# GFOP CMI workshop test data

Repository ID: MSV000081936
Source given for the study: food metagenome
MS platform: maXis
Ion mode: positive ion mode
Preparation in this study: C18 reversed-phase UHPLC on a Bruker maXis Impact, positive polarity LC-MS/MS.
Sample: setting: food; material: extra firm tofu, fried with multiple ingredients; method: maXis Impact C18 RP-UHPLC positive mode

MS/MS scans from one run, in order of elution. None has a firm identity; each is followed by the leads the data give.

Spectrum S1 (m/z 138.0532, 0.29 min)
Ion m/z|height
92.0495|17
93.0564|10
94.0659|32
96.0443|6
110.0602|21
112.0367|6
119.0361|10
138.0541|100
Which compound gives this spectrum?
Fragments with one fitting formula: 110.0602 C6H8NO+, 96.0443 C5H6NO+, 92.0495 C6H6N+.

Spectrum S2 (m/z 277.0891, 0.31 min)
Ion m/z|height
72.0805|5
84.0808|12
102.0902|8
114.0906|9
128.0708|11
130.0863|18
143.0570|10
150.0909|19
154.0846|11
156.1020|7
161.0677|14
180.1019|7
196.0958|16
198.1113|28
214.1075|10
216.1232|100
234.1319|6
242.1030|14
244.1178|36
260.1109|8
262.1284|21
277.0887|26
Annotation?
Fragments with one fitting formula: 156.1020 C8H14NO2+, 130.0863 C6H12NO2+, 128.0708 C6H10NO2+, 84.0808 C5H10N+, 72.0805 C4H10N+.

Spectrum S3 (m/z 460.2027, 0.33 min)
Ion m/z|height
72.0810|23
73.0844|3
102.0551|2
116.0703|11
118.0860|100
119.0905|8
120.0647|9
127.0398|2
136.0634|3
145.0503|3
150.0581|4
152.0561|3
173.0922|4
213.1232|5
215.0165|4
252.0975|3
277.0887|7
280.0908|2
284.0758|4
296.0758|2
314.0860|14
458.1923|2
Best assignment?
Fragments with one fitting formula: 120.0647 C4H10NO3+, 118.0860 C5H12NO2+, 116.0703 C5H10NO2+, 72.0810 C4H10N+.

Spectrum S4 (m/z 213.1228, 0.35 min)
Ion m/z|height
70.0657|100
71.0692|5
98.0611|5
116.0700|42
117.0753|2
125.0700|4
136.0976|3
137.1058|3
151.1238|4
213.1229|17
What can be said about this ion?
Main product ions: 116.0700 C5H10NO2+, 70.0657 C4H8N+. [M+H]+ of C10H16N2O3; probably Pro-Pro, O=C(O)C1CCCN1C(=O)C1CCCN1 or a near isomer. Likely class: Carboxylic acids and derivatives. Confidence 0.73.
Ranked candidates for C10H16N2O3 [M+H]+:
Pro-Pro, O=C(O)C1CCCN1C(=O)C1CCCN1 (73%)
not listed (27%)

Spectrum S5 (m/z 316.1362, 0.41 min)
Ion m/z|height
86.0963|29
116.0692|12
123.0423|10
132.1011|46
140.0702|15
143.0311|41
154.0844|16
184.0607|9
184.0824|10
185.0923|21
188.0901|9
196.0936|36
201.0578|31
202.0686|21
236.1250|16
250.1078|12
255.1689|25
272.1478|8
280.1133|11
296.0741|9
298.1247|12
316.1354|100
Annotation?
Ion C12H23NNaO7+, likely [M+Na]+ of C12H23NO7; structure open. Another ion of the same compound would help confirm this. Confidence 0.89.

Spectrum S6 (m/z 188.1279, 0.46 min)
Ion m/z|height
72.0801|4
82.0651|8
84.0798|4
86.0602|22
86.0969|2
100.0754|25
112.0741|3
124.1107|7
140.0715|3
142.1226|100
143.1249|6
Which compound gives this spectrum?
Fragment formulas: 142.1226 C8H16NO+, 100.0754 C5H10NO+, 86.0602 C4H8NO+. [M+H]+ of C9H17NO3; probably 4-methyl-2-(2-oxopropylamino)pentanoic acid, CC(=O)CNC(CC(C)C)C(=O)O or a near isomer. Likely class: Carboxylic acids and derivatives. Confidence 0.73.
Ranked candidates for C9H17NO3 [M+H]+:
4-methyl-2-(2-oxopropylamino)pentanoic acid, CC(=O)CNC(CC(C)C)C(=O)O (73%)
CC(C)CC(NC(C)C=O)C(=O)O (6%)
not listed (21%)

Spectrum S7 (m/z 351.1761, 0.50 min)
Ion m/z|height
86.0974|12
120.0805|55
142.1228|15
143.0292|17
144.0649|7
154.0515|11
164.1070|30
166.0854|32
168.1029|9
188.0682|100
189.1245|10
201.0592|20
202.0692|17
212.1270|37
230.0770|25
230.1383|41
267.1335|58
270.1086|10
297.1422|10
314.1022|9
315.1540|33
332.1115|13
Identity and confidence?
Fragments: 267.1335 C13H19N2O4+, 230.1383 C11H20NO4+, 212.1270 C11H18NO3+, 120.0805 C8H10N+. Tentative composition C14H27N2O8+. Confidence 0.54.

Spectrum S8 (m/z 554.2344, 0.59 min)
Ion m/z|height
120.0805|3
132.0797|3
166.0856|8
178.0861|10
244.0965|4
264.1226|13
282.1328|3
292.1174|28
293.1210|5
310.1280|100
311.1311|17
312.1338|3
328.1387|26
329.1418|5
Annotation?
Candidate ion formulas, none certain: C26H40N3O6S2+ 0.31.

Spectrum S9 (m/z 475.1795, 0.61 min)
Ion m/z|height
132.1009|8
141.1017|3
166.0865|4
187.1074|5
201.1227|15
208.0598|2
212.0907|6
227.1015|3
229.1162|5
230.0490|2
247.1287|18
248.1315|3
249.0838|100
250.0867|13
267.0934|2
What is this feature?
Fragment formulas: 249.0838 C10H14N2NaO4+, 247.1287 C10H19N2O5+, 201.1227 C9H17N2O3+. Tentative composition C20H28N4NaO8+. Confidence 0.77.

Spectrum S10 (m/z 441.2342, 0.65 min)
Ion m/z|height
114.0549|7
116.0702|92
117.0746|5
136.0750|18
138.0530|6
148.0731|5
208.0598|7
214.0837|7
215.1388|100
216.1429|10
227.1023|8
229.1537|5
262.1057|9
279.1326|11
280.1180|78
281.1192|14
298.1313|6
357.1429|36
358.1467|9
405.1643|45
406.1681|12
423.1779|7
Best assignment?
Main product ions: 215.1388 C10H19N2O3+, 116.0702 C5H10NO2+. Ion C20H33N4O7+, likely [M+H]+ of C20H32N4O7; structure open. Confidence 0.88.

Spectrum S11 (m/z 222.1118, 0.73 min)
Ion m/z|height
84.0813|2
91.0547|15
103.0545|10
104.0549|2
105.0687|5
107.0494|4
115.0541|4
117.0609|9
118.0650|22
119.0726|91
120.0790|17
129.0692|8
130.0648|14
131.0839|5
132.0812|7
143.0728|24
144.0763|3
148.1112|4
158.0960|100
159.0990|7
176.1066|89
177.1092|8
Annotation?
Main product ions: 176.1066 C11H14NO+, 158.0960 C11H12N+. Tentatively 2-(2-oxopropylamino)-3-phenylpropanoic acid, CC(=O)CNC(Cc1ccccc1)C(=O)O (C12H15NO3, [M+H]+). Likely class: Carboxylic acids and derivatives. Confidence 0.63.
Ranked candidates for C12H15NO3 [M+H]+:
2-(2-oxopropylamino)-3-phenylpropanoic acid, CC(=O)CNC(Cc1ccccc1)C(=O)O (63%)
not listed (37%)

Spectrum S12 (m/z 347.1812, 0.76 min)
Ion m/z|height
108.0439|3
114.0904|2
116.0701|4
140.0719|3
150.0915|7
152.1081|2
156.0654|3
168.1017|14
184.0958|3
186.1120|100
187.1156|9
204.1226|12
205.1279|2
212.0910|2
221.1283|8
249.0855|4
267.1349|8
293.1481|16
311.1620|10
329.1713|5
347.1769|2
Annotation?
Candidate ion formulas, none certain: C15H27N2O7+ 0.85. Top candidate: [M+H]+ of C15H26N2O7. If C15H27N2O7+: peaks explained: 293.1481 C15H21N2O4+, 186.1120 C9H16NO3+. Neutral losses: 3 H2O to 293.1481.

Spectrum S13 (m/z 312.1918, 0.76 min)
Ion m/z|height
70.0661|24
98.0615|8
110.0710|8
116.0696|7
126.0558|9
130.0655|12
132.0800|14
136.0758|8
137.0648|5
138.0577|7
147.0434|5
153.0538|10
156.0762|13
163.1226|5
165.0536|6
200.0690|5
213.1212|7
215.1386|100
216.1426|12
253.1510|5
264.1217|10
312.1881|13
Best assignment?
Tentative composition C15H26N3O4+. Confidence 0.56.
Ranked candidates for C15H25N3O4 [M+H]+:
Pro-Pro-Val, CC(C)C(NC(=O)C1CCCN1C(=O)C1CCCN1)C(=O)O (16%)
CCCC(NC(=O)C1CCCN1C(=O)C1CCCN1)C(=O)O (in silico) (6%)
CCC(NC(=O)C1CCCN1C(=O)C1CCCN1)C(=O)OC (in silico) (4%)
not listed (74%)

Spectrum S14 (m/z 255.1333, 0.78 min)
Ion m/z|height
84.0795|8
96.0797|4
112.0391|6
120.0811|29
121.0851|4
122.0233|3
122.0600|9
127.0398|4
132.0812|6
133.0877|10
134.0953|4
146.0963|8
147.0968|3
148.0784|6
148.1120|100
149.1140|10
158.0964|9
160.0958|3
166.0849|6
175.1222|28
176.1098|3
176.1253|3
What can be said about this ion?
Fragments: 148.1120 C10H14N+, 120.0811 C8H10N+. Ion C12H19N2O4+, likely [M+H]+ of C12H18N2O4; structure open. Confidence 0.89.
Ranked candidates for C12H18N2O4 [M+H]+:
pyrraline, NC(CCCCn1c(C=O)ccc1CO)C(=O)O (30%)
not listed (70%)

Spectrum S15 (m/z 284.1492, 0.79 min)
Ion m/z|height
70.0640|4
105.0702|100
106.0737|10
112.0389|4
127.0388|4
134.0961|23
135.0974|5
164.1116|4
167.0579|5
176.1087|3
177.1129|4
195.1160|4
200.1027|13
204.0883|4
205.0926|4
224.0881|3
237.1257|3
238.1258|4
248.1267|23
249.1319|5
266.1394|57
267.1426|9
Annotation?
Tentative composition C14H22NO5+. Another ion of the same compound would help confirm this. Confidence 0.62.

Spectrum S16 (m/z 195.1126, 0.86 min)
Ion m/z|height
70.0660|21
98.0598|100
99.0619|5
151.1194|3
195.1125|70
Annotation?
Composition C10H15N2O2+; not identified further. A better scan would help confirm this. Confidence 0.98.

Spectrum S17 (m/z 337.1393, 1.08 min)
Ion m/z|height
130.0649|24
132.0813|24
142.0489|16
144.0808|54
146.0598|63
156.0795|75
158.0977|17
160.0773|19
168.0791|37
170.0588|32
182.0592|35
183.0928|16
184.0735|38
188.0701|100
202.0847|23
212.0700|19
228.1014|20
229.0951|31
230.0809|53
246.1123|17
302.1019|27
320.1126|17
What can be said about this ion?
Neutral losses: NH3 to 320.1126, H2O + NH3 to 302.1019. Fragments with one fitting formula: 144.0808 C10H10N+, 142.0489 C6H8NO3+, 130.0649 C9H8N+. Possible markers: 130.0649 (indole methylene).

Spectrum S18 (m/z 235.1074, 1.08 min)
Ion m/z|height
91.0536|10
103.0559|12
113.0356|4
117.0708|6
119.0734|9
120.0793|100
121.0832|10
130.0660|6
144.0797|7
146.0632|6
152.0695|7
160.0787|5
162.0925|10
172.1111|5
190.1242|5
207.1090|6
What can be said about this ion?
Tentative composition C12H15N2O3+. Another ion of the same compound would help confirm this.

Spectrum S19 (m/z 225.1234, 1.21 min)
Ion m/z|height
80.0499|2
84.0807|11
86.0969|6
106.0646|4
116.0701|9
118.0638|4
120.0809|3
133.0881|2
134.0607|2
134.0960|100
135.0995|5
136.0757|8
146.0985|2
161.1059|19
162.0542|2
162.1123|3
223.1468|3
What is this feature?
Assigned ions: 136.0757 C8H10NO+, 134.0960 C9H12N+, 116.0701 C5H10NO2+, 84.0807 C5H10N+. Tentative composition C11H17N2O3+. Confidence 0.63.

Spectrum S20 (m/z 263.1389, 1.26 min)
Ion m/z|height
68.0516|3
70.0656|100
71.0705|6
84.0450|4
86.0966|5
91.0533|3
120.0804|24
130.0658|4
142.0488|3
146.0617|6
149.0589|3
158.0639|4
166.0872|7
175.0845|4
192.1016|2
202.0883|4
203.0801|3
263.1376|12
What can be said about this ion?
Fragment formulas: 130.0658 C9H8N+, 120.0804 C8H10N+, 86.0966 C5H12N+, 70.0656 C4H8N+. [M+H]+ of C14H18N2O3; probably Prolylyphenylalanine, O=C(O)C(Cc1ccccc1)NC(=O)C1CCCN1 or a near isomer. Likely class: Carboxylic acids and derivatives. Confidence 0.73.
Ranked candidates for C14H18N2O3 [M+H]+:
Prolylyphenylalanine, O=C(O)C(Cc1ccccc1)NC(=O)C1CCCN1 (73%)
not listed (27%)

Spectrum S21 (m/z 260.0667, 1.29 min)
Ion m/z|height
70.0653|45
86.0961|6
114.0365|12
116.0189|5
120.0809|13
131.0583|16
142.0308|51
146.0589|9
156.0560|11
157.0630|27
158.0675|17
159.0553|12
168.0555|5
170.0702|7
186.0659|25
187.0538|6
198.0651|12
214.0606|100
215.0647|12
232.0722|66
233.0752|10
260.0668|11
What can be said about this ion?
Fragments: 214.0606 C11H8N3O2+, 198.0651 C11H8N3O+, 186.0659 C10H8N3O+. Ion C12H10N3O4+, likely [M+H]+ of C12H9N3O4; structure open.

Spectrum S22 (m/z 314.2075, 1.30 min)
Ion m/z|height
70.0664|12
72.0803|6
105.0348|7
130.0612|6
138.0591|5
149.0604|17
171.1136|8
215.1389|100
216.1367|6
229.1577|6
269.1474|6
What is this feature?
Main product ions: 215.1389 C10H19N2O3+, 130.0612 C4H8N3O2+, 72.0803 C4H10N+. Tentatively Val-Pro-Val, CC(C)C(N)C(=O)N1CCCC1C(=O)NC(C(=O)O)C(C)C or a related isomer (C15H27N3O4, [M+H]+). Confidence 0.52.
Ranked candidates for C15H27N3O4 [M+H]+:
Val-Pro-Val, CC(C)C(N)C(=O)N1CCCC1C(=O)NC(C(=O)O)C(C)C (52%)
not listed (48%)
